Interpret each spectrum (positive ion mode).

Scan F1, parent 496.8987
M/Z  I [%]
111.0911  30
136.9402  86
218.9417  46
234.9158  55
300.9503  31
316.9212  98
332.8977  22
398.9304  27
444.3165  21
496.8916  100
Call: Reads as inorganic or metal-containing ion. Confidence 0.80. RT = 0.5 min

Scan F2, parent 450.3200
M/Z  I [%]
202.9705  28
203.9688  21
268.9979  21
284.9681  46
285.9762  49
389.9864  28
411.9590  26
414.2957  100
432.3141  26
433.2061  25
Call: Best ion formula, uncertain: C26H44NO5+. RT = 0.4 min

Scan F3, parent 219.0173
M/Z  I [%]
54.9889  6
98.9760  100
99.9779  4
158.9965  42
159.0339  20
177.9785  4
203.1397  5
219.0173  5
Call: Reads as metal adduct ion. Confidence 0.66. RT = 0.1 min

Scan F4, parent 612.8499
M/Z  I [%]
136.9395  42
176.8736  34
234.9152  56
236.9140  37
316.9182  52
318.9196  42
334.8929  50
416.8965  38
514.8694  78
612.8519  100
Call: Reads as inorganic or metal-containing ion. Confidence 0.80. RT = 0.4 min

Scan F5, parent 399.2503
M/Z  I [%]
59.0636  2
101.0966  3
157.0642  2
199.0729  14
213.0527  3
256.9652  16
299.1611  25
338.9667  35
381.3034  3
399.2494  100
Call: Best ion formula, uncertain: C18H40O7P+. RT = 0.1 min

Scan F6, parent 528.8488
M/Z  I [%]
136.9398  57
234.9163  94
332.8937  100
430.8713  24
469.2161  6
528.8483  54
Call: Reads as inorganic or metal-containing ion. Confidence 0.80. RT = 0.4 min

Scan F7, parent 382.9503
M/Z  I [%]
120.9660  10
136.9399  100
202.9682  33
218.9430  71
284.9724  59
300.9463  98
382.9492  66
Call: Reads as inorganic or metal-containing ion. Confidence 0.80. RT = 0.4 min

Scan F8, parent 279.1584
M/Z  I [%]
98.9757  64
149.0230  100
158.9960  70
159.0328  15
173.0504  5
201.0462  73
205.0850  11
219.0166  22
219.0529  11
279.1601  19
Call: Reads as calcium adduct ion (CaC10H27N2O4+). Confidence 0.73. RT = 0.2 min

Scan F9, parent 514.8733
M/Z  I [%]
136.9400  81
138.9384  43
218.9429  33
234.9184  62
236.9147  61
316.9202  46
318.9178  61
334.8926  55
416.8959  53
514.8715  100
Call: Reads as inorganic or metal-containing ion. Confidence 0.80. RT = 0.4 min

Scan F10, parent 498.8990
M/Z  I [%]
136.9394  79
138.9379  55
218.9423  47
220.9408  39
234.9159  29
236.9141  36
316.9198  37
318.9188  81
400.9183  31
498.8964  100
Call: Reads as inorganic or metal-containing ion. Confidence 0.80. RT = 0.4 min

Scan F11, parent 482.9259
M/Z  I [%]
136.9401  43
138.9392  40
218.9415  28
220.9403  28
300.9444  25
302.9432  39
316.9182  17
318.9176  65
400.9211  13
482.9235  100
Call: Reads as inorganic or metal-containing ion. Confidence 0.80. RT = 0.4 min

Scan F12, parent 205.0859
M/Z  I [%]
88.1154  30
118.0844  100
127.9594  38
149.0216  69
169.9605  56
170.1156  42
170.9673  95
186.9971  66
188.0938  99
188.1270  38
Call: Best ion formula, uncertain: C12H13O3+. The call may need more than this one scan. Some main peaks are unassigned, so the spectrum may be mixed. RT = 0.1 min

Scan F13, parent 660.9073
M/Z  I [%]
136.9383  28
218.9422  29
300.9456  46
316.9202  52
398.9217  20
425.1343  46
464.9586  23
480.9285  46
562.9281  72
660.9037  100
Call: Reads as inorganic or metal-containing ion. Confidence 0.80. RT = 0.4 min

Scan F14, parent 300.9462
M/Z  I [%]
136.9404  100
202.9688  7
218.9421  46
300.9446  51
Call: Reads as inorganic or metal-containing ion. Confidence 0.80. RT = 0.4 min

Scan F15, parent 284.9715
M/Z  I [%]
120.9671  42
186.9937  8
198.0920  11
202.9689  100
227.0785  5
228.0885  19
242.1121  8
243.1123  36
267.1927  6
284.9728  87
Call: Reads as salt cluster ion (C6H9O6Na3K+). Confidence 0.97. RT = 0.4 min

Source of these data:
Method: positive mode
Run type: pooled QC
Data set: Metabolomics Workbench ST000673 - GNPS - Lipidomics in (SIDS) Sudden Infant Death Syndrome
Keywords: Metabolomics Workbench, ST000673, MS analysis
